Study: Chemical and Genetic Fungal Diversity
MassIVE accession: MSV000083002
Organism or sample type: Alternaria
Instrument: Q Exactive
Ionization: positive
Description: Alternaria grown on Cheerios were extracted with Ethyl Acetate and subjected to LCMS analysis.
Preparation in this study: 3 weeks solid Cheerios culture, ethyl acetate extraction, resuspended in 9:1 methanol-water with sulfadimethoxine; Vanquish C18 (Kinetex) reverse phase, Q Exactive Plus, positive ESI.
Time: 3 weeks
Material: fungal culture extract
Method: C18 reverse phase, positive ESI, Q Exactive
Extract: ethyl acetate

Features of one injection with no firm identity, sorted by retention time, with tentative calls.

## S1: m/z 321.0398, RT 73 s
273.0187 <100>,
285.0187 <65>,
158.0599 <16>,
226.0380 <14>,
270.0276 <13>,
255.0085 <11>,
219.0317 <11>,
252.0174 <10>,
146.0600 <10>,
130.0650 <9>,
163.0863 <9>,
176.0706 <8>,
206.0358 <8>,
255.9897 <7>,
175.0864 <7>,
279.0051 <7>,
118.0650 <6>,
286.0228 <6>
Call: Tentatively NC(=O)c1ccc(C(O)C(CO)NC(=O)C(Cl)Cl)cc1 or a related isomer (C12H14Cl2N2O4, [M+H]+).
Structure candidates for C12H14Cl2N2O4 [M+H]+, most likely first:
NC(=O)c1ccc(C(O)C(CO)NC(=O)C(Cl)Cl)cc1, p=36%
O=CNc1ccc(C(O)C(CO)NC(=O)C(Cl)Cl)cc1 (in silico), p=3%
something else, p=61%
Assigned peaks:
285.0187: C12H11Cl2N2O2+ loss of 2 H2O
273.0187: C11H11Cl2N2O2+ loss of CH4O2
255.0085: C11H9Cl2N2O+ loss of CH6O3
226.0380: C11H11ClO3+•
219.0317: C11H8ClN2O+
206.0358: C11H9ClNO+
176.0706: C10H10NO2+
175.0864: C10H11N2O+
163.0863: C9H11N2O+
158.0599: C10H8NO+
146.0600: C9H8NO+
130.0650: C9H8N+
118.0650: C8H8N+

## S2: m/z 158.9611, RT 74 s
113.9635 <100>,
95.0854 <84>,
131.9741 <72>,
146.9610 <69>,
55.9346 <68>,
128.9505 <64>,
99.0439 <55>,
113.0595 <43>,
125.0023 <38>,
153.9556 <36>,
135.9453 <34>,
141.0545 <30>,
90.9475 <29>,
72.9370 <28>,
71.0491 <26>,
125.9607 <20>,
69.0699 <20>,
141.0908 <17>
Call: Reads as iron adduct ion (FeC3H5NO3+).

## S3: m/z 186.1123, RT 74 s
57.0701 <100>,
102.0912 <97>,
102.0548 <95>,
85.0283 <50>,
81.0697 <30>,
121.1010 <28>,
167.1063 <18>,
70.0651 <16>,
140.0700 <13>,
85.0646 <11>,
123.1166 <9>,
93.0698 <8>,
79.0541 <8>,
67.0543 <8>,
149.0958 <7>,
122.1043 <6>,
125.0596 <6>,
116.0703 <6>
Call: Likely formula C9H15NO3 ([M+H]+, ion C9H16NO3+).
Structure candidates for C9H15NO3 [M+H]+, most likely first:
CC(=O)CC(=O)NC(=O)CC(C)C (in silico), p=7%
2-methyl-N-(3-oxobutanoyl)butanamide, CCC(C)C(=O)NC(=O)CC(C)=O, p=6%
N-(3-oxobutanoyl)pentanamide, CCCCC(=O)NC(=O)CC(C)=O, p=4%
something else, p=83%
Assigned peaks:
140.0700: C7H10NO2+ loss of C2H6O
125.0596: C7H9O2+ loss of C2H7NO
116.0703: C5H10NO2+ loss of C4H6O
102.0912: C5H12NO+ loss of C4H4O2
102.0548: C4H8NO2+ loss of C5H8O
93.0698: C7H9+ loss of C2H7NO3
85.0646: C5H9O+
85.0283: C4H5O2+
81.0697: C6H9+
79.0541: C6H7+
70.0651: C4H8N+
67.0543: C5H7+
57.0701: C4H9+

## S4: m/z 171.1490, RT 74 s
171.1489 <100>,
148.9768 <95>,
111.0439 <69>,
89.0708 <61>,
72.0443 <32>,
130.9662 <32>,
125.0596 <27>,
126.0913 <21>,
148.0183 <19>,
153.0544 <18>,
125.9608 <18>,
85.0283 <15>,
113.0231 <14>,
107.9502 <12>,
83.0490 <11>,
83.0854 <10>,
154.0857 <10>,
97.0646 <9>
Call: The ion is C9H19N2O+. This scan alone may not settle the call. Some main peaks are unassigned, so the spectrum may be mixed.

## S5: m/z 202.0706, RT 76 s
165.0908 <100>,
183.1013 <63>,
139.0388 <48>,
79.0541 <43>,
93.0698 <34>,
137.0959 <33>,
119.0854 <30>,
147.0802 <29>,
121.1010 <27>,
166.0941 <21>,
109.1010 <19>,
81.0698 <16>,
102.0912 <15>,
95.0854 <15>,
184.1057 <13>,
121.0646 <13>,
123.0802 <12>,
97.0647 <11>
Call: Best ion formula, uncertain: C8H12NO5+. This scan alone may not settle the call. Some main peaks are unassigned, so the spectrum may be mixed.

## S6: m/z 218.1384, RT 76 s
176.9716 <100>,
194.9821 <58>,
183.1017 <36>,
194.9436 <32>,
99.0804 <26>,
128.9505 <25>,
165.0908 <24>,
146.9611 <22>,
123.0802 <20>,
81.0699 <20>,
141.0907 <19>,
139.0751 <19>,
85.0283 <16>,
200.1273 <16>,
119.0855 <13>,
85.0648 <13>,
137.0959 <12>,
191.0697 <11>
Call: Likely formula C10H16O4 ([M+NH4]+, ion C10H20NO4+).
Assigned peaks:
200.1273: C10H18NO3+ loss of H2O
183.1017: C10H15O3+ loss of H2O + NH3
165.0908: C10H13O2+ loss of 2 H2O + NH3
141.0907: C8H13O2+ loss of C2H7NO2
139.0751: C8H11O2+ loss of C2H9NO2
137.0959: C9H13O+ loss of CH7NO3
123.0802: C8H11O+ loss of C2H9NO3
119.0855: C9H11+ loss of CH9NO4
99.0804: C6H11O+
85.0648: C5H9O+
85.0283: C4H5O2+
81.0699: C6H9+

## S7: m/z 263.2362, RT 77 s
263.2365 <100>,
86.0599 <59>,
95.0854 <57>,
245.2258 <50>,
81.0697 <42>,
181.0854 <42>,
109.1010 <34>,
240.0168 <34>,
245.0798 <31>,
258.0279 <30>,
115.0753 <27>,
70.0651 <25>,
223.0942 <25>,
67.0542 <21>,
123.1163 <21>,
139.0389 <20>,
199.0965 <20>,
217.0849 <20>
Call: Losses from the precursor: H2O to 245.2258. Fragments with one fitting formula: 123.1163 C9H15+, 109.1010 C8H13+, 95.0854 C7H11+, 81.0697 C6H9+, 67.0542 C5H7+.

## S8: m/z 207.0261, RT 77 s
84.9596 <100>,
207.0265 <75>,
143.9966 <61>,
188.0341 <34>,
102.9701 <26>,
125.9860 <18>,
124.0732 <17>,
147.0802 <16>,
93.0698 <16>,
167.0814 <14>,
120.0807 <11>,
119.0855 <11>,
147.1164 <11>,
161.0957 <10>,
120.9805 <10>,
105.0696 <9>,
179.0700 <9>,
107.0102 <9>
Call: Not annotated.

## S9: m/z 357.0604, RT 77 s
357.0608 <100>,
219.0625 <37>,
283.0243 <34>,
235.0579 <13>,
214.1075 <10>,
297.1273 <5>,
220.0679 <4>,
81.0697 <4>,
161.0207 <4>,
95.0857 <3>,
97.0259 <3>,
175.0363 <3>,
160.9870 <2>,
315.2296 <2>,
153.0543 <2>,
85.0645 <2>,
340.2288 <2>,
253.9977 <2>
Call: Ranked ion formulas (unconfirmed): C10H19N2O8P2+ (score 0.73, explains 80%). The first would be C10H18N2O8P2 as [M+H]+. If C10H19N2O8P2+: fragments: 283.0243 C7H13N2O6P2+, 253.9977 C6H10NO6P2+, 153.0543 C8H9O3+, 95.0857 C7H11+, 85.0645 C5H9O+, 81.0697 C6H9+.

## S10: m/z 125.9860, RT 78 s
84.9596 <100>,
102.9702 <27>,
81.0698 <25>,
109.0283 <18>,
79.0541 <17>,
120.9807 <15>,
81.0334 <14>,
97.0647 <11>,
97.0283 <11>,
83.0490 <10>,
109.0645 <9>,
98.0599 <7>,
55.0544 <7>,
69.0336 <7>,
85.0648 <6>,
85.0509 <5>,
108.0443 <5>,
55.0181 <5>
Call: No annotation.

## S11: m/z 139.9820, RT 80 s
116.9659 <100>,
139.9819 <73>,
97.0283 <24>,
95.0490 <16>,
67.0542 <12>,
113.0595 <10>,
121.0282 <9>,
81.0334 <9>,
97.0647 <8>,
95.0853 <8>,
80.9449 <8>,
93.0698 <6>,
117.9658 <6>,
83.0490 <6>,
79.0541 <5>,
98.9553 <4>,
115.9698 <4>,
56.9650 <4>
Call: No confident match or formula.

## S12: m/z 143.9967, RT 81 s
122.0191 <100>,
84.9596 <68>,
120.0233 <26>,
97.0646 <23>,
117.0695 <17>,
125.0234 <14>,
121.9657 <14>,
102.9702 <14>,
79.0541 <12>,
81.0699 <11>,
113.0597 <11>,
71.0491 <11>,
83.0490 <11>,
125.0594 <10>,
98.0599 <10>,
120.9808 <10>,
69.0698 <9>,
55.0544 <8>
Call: Unassigned.

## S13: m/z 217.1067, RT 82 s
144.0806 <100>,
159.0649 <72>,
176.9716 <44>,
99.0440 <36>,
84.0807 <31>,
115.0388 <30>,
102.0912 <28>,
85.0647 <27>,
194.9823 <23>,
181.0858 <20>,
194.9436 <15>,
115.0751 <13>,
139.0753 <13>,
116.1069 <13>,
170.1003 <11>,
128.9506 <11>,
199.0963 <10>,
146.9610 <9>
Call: Losses from the precursor: 2 H2O to 181.0858, C5H8O4 to 85.0647. Fragments with one fitting formula: 159.0649 C7H11O4+, 144.0806 C10H10N+, 139.0753 C8H11O2+, 115.0751 C6H11O2+, 115.0388 C5H7O3+, 99.0440 C5H7O2+, 85.0647 C5H9O+, 84.0807 C5H10N+. Commonly read as 84.0807 (lysine or pipecolate immonium), though other structures fit.

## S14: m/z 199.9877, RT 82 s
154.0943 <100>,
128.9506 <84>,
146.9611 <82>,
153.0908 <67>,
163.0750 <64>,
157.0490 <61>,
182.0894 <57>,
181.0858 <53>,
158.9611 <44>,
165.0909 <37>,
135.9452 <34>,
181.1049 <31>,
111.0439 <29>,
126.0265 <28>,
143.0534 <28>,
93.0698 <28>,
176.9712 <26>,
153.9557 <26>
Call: Reads as iron adduct ion (FeC5H8N2O3+). This scan alone may not settle the call.

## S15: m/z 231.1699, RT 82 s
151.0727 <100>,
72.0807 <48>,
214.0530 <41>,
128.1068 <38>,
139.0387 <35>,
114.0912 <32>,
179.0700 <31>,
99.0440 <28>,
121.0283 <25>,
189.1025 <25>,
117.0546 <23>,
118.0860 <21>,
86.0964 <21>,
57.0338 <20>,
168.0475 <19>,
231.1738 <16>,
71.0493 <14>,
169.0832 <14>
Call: The ion is C11H23N2O3+. This scan alone may not settle the call.
Assigned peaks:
128.1068: C7H14NO+
121.0283: C7H5O2+
118.0860: C5H12NO2+
117.0546: C5H9O3+
114.0912: C6H12NO+
99.0440: C5H7O2+
86.0964: C5H12N+
72.0807: C4H10N+
71.0493: C4H7O+
57.0338: C3H5O+
